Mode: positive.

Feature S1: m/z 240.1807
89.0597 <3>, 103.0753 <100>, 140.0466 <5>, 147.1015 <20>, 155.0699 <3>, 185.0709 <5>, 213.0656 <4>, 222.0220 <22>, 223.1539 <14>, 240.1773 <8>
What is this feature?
[M+NH4]+ of C10H22O5, probably Tetraglyme, COCCOCCOCCOCCOC. Observed at 228 s.
Peaks: 223.1539: C10H23O5+ (loss of NH3); 147.1015: C7H15O3+ (loss of C3H11NO2); 103.0753: C5H11O2+ (loss of C5H15NO3)
Chance of each structure for C10H22O5 [M+NH4]+: 79% Tetraglyme, COCCOCCOCCOCCOC; 21% something else

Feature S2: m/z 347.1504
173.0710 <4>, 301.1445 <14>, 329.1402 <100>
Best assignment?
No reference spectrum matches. Ranked ion formulas (unconfirmed): C20H19N4O2+ (score 0.88, explains 47%). The first would be C20H18N4O2 as [M+H]+. Under C20H19N4O2+: main product ions: 329.1402 C20H17N4O+, 301.1445 C19H17N4+. Mass differences fit H2O to 329.1402, CH2O2 to 301.1445. Observed at 230 s.

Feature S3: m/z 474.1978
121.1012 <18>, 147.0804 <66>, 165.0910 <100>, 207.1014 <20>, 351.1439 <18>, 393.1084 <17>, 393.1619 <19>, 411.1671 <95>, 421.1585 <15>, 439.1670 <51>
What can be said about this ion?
Tentative composition C21H32NO11+. Observed at 235 s.
Peaks: 421.1585: C17H27NO11+•; 393.1619: C16H27NO10+•; 351.1439: C18H23O7+ (loss of C3H9NO4); 207.1014: C12H15O3+; 165.0910: C10H13O2+; 147.0804: C10H11O+; 121.1012: C9H13+

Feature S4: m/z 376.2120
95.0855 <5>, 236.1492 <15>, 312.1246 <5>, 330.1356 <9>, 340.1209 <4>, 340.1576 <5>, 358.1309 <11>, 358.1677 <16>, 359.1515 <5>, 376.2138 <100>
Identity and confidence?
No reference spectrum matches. No formula scored well. Low-mass fragments fit 95.0855 C7H11+. Observed at 242 s.

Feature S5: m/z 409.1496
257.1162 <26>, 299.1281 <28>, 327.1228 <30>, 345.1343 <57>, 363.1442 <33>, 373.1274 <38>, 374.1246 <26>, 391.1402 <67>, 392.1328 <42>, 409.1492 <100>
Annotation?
Ion formula C20H25O9+; adduct and structure open. Observed at 243 s.
Peaks: 409.1492: C20H25O9+ precursor; 373.1274: C20H21O7+ (loss of 2 H2O); 363.1442: C19H23O7+ (loss of CH2O2); 327.1228: C19H19O5+ (loss of CH6O4); 299.1281: C18H19O4+ (loss of C2H6O5); 257.1162: C16H17O3+ (loss of C4H8O6)

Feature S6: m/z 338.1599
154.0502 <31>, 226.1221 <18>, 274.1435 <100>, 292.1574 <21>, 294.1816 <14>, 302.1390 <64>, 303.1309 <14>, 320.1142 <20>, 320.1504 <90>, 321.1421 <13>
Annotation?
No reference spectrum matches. No formula scored well. Mass differences fit 2 H2O to 302.1390, CH2O2 + H2O to 274.1435. Low-mass fragments fit 154.0502 C7H8NO3+. Observed at 216 s.

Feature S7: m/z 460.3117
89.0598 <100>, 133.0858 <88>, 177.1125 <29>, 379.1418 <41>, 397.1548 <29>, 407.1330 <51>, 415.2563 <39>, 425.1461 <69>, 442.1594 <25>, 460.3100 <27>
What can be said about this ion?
Tentative composition C20H46NO10+. This scan alone may not settle the call. Observed at 234 s.

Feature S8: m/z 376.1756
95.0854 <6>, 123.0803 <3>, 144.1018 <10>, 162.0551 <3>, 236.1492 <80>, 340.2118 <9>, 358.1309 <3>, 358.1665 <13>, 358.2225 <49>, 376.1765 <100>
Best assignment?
Tentative composition C20H26NO6+. Observed at 220 s.

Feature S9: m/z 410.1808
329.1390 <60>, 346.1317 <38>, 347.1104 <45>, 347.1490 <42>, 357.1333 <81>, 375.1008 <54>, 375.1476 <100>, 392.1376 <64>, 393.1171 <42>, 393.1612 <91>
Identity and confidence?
Ion formula C20H28NO8+; adduct and structure open. This ion alone may not settle the call. Observed at 238 s.

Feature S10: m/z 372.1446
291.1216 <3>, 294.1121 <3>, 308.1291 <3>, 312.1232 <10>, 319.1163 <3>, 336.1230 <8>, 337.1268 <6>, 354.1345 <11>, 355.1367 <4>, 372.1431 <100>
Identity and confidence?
C20H22NO6+; most likely C20H21NO6 as [M+H]+. No structure assigned. Observed at 229 s.
Peaks: 372.1431: C20H22NO6+ precursor; 354.1345: C20H20NO5+ (loss of H2O); 336.1230: C20H18NO4+ (loss of 2 H2O); 312.1232: C18H18NO4+ (loss of C2H4O2); 294.1121: C18H16NO3+ (loss of C2H6O3)

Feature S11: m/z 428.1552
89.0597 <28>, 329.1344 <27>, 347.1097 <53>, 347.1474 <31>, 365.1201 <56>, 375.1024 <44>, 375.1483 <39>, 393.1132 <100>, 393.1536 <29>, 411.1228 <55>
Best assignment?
Ion formula C19H26NO10+; adduct and structure open. This scan alone may not settle the call. Observed at 213 s.

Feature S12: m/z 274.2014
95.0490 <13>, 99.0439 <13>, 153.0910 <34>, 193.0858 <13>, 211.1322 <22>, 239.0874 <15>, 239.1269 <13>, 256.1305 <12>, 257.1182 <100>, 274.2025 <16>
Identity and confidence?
Tentative composition C14H28NO4+. This scan alone may not settle the call. Observed at 220 s.

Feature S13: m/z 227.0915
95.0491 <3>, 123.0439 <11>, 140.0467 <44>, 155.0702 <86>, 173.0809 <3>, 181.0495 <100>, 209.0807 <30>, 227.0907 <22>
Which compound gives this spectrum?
Tentatively COc1cc(C(=O)CCO)cc(OC)c1O or a related isomer (C11H14O5, [M+H]+). Observed at 229 s.
Peaks: 227.0907: C11H15O5+ precursor; 209.0807: C11H13O4+ (loss of H2O); 181.0495: C9H9O4+ (loss of C2H6O); 155.0702: C8H11O3+ (loss of C3H4O2); 140.0467: C7H8O3+•; 123.0439: C7H7O2+ (loss of C4H8O3)
Chance of each structure for C11H14O5 [M+H]+: 40% COc1cc(C(=O)CCO)cc(OC)c1O; 60% something else

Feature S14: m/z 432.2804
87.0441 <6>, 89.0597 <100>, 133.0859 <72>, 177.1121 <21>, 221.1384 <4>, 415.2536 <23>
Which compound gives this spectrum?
[M+NH4]+ of C18H38O10, probably Nonaethylene glycol, OCCOCCOCCOCCOCCOCCOCCOCCOCCO. Observed at 234 s.
Peaks: 415.2536: C18H39O10+ (loss of NH3); 177.1121: C8H17O4+; 133.0859: C6H13O3+; 89.0597: C4H9O2+; 87.0441: C4H7O2+
Chance of each structure for C18H38O10 [M+NH4]+: 88% Nonaethylene glycol, OCCOCCOCCOCCOCCOCCOCCOCCOCCO; 12% something else

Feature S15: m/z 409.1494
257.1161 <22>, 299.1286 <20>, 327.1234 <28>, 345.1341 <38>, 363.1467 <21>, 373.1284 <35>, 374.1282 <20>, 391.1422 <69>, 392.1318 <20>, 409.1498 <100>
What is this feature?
Ion formula C20H25O9+; adduct and structure open. Observed at 221 s.
Peaks: 409.1498: C20H25O9+ precursor; 373.1284: C20H21O7+ (loss of 2 H2O); 345.1341: C19H21O6+ (loss of CH2O2 + H2O); 327.1234: C19H19O5+ (loss of CH6O4); 299.1286: C18H19O4+ (loss of C2H6O5)

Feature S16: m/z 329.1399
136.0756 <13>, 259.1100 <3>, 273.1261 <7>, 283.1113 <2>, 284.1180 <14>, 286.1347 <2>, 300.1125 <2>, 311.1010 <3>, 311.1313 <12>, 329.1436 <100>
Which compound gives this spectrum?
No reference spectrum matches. No formula scored well. Mass differences fit HNCO to 286.1347, CH3NO to 284.1180. Low-mass fragments fit 136.0756 C8H10NO+. Observed at 235 s.

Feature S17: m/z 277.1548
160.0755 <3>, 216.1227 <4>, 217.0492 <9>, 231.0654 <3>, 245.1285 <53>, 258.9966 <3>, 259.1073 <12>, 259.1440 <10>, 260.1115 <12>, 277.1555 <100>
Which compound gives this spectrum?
Tentative composition C15H21N2O3+. Observed at 241 s.
Peaks: 277.1555: C15H21N2O3+ precursor; 259.1440: C15H19N2O2+ (loss of H2O); 245.1285: C14H17N2O2+ (loss of CH4O); 160.0755: C10H10NO+ (loss of C5H11NO2)
Chance of each structure for C15H20N2O3 [M+H]+: 16% COC12ONC(c3ccccc3O)C1N1CCC2CC1; 84% something else

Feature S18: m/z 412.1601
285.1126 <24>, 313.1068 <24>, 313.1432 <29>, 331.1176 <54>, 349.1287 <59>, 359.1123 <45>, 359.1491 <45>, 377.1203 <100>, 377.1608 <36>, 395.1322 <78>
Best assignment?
C19H26NO9+; most likely C19H22O9 as [M+NH4]+. No structure assigned. Observed at 227 s.
Peaks: 359.1123: C19H19O7+ (loss of 2 H2O + NH3); 349.1287: C18H21O7+ (loss of CH5NO2); 331.1176: C18H19O6+ (loss of CH7NO3); 313.1068: C18H17O5+ (loss of CH9NO4); 285.1126: C17H17O4+ (loss of C2H9NO5)

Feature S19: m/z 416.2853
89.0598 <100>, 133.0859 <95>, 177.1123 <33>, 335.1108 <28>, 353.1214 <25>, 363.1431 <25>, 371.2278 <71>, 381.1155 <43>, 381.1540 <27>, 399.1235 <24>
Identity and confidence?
C18H42NO9+; most likely C18H38O9 as [M+NH4]+. No structure assigned. Observed at 218 s.

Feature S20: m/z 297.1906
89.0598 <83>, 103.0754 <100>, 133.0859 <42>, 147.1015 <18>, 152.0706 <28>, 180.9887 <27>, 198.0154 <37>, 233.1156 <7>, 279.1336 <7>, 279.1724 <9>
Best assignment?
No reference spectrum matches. Ranked ion formulas (unconfirmed): C13H29O7+ (score 0.30, explains 41%). Low-mass fragments fit 152.0706 C8H10NO2+, 147.1015 C7H15O3+, 133.0859 C6H13O3+, 103.0754 C5H11O2+, 89.0598 C4H9O2+. Observed at 222 s.

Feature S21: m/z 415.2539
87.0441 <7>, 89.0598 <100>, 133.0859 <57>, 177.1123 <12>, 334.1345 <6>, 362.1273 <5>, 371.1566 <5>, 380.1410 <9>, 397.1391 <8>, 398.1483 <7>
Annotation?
[M+H]+ of C18H38O10, probably Nonaethylene glycol, OCCOCCOCCOCCOCCOCCOCCOCCOCCO. Class: Organooxygen compounds. Observed at 234 s.
Peaks: 177.1123: C8H17O4+; 133.0859: C6H13O3+; 89.0598: C4H9O2+; 87.0441: C4H7O2+
Chance of each structure for C18H38O10 [M+H]+: 86% Nonaethylene glycol, OCCOCCOCCOCCOCCOCCOCCOCCOCCO; 14% something else

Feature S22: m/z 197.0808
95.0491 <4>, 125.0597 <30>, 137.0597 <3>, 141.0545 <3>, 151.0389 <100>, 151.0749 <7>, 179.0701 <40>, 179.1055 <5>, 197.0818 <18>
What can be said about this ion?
[M+H]+ of C10H12O4; best candidate, uncertain: beta-Hydroxypropiovanillone, COc1cc(C(=O)CCO)ccc1O. Class: Organooxygen compounds. Observed at 216 s.
Peaks: 197.0818: C10H13O4+ precursor; 179.0701: C10H11O3+ (loss of H2O); 151.0749: C9H11O2+ (loss of CH2O2); 151.0389: C8H7O3+ (loss of C2H6O); 125.0597: C7H9O2+ (loss of C3H4O2); 95.0491: C6H7O+ (loss of C4H6O3)
Chance of each structure for C10H12O4 [M+H]+: 59% beta-Hydroxypropiovanillone, COc1cc(C(=O)CCO)ccc1O; 3% 3-hydroxy-1-(3-hydroxy-4-methoxyphenyl)propan-1-one, COc1ccc(C(=O)CCO)cc1O; 38% something else

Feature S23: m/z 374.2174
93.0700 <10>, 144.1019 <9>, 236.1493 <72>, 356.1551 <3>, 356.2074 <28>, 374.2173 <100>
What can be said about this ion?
A weak lead: LDGTS 8:2;O, C18H31NO7, [M+H]+. Observed at 222 s.
Peaks: 374.2173: C18H32NO7+ precursor; 356.2074: C18H30NO6+ (loss of H2O); 236.1493: C10H22NO5+ (loss of C8H10O2); 144.1019: C7H14NO2+; 93.0700: C7H9+

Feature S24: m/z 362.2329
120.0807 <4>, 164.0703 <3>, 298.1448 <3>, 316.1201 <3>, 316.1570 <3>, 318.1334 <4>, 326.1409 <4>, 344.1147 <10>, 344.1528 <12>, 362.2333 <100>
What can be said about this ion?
Tentative composition C21H32NO4+. Observed at 236 s.

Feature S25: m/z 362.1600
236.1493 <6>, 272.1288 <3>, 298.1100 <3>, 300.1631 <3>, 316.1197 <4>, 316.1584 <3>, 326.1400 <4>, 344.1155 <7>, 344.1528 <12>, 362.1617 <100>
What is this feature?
Tentative composition C19H24NO6+. This scan alone may not settle the call. Observed at 213 s.

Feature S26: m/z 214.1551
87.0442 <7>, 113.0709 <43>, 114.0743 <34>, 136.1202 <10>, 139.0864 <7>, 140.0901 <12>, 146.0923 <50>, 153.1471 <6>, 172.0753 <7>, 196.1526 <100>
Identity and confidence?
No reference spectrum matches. No formula scored well. Mass differences fit C5H8 to 146.0923. Low-mass fragments fit 146.0923 C5H12N3O2+, 139.0864 C7H11N2O+, 113.0709 C5H9N2O+, 87.0442 C4H7O2+. Observed at 232 s.

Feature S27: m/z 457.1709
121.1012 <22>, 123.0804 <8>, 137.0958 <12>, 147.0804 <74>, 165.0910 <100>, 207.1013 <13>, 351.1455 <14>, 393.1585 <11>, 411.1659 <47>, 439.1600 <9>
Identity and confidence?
C21H29O11+; most likely C21H28O11 as [M+H]+. No structure assigned. Observed at 234 s.
Peaks: 439.1600: C21H27O10+ (loss of H2O); 411.1659: C20H27O9+ (loss of CH2O2); 207.1013: C12H15O3+; 165.0910: C10H13O2+; 147.0804: C10H11O+; 137.0958: C9H13O+; 123.0804: C8H11O+; 121.1012: C9H13+

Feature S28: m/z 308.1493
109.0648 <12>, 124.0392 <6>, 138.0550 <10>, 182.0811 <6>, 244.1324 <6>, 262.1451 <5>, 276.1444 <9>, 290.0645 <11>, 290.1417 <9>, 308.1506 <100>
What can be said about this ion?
C16H22NO5+; most likely C16H21NO5 as [M+H]+. No structure assigned. Observed at 233 s.
Peaks: 308.1506: C16H22NO5+ precursor; 244.1324: C15H18NO2+ (loss of CH2O2 + H2O); 182.0811: C9H12NO3+ (loss of C7H10O2); 138.0550: C7H8NO2+ (loss of C9H14O3); 124.0392: C6H6NO2+ (loss of C10H16O3); 109.0648: C7H9O+ (loss of C9H13NO4)

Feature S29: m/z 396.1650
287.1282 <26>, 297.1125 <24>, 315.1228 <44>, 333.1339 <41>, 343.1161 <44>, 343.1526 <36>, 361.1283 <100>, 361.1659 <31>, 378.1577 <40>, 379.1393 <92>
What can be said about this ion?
C19H26NO8+; most likely C19H22O8 as [M+NH4]+. No structure assigned. Observed at 243 s.
Peaks: 379.1393: C19H23O8+ (loss of NH3); 361.1283: C19H21O7+ (loss of H2O + NH3); 333.1339: C18H21O6+ (loss of CH5NO2); 315.1228: C18H19O5+ (loss of CH7NO3); 297.1125: C18H17O4+ (loss of CH9NO4); 287.1282: C17H19O4+ (loss of C2H7NO4)

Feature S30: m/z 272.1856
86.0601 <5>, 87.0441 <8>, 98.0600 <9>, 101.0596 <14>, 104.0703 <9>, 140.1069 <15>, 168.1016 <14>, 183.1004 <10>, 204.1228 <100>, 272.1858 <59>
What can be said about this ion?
Tentative composition C14H26NO4+. Observed at 216 s.
Peaks: 272.1858: C14H26NO4+ precursor; 204.1228: C9H18NO4+ (loss of C5H8); 168.1016: C9H14NO2+ (loss of C5H12O2); 140.1069: C8H14NO+ (loss of C6H12O3); 104.0703: C4H10NO2+ (loss of C10H16O2); 101.0596: C5H9O2+ (loss of C9H17NO2); 98.0600: C5H8NO+ (loss of C9H18O3); 87.0441: C4H7O2+ (loss of C10H19NO2); 86.0601: C4H8NO+ (loss of C10H18O3)

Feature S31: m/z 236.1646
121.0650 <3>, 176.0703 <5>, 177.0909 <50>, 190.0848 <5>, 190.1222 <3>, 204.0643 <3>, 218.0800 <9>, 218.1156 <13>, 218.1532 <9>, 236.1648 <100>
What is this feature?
Tentative composition C14H22NO2+. Observed at 214 s.
Peaks: 236.1648: C14H22NO2+ precursor; 218.1532: C14H20NO+ (loss of H2O); 190.1222: C12H16NO+ (loss of C2H6O); 177.0909: C11H13O2+ (loss of C3H9N); 121.0650: C8H9O+ (loss of C6H13NO)

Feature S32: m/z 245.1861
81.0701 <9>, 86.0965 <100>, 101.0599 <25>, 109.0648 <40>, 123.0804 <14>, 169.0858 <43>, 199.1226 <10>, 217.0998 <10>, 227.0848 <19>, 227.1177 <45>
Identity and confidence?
C12H25N2O3+; most likely C12H24N2O3 as [M+H]+. No structure assigned. This scan alone may not settle the call. Observed at 229 s.
Peaks: 123.0804: C8H11O+ (loss of C4H14N2O2); 109.0648: C7H9O+ (loss of C5H16N2O2); 101.0599: C5H9O2+ (loss of C7H16N2O); 86.0965: C5H12N+ (loss of C7H13NO3); 81.0701: C6H9+ (loss of C6H16N2O3)
Chance of each structure for C12H24N2O3 [M+H]+: 7% H-Leu-Ile-OH, CCC(C)C(NC(=O)C(N)CC(C)C)C(=O)O; 4% Leucylleucine, CC(C)CC(N)C(=O)NC(CC(C)C)C(=O)O; 89% something else

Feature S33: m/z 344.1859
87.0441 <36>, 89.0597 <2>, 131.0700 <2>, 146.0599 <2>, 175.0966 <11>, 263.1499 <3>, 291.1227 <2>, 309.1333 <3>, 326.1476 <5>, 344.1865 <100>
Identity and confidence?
Tentative composition C20H26NO4+. This scan alone may not settle the call. Observed at 244 s.
Peaks: 344.1865: C20H26NO4+ precursor; 175.0966: C8H15O4+ (loss of C12H11N); 146.0599: C9H8NO+ (loss of C11H18O3); 131.0700: C6H11O3+; 87.0441: C4H7O2+

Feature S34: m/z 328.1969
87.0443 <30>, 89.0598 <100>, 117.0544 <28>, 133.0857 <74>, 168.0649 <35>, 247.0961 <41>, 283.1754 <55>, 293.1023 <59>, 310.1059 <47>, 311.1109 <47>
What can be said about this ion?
Ion formula C13H30NO8+; adduct and structure open. This scan alone may not settle the call. Observed at 224 s.

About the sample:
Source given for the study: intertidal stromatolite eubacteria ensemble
Mass spectrometer: Q Exactive
Study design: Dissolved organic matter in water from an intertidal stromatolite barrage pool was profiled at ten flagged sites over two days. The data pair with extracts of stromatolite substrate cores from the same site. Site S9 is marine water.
Extract: methanol (100%)
Site: S4
Setting: stromatolite barrage pool
Method: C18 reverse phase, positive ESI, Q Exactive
Material: pool water (dissolved organic matter)
Dataset: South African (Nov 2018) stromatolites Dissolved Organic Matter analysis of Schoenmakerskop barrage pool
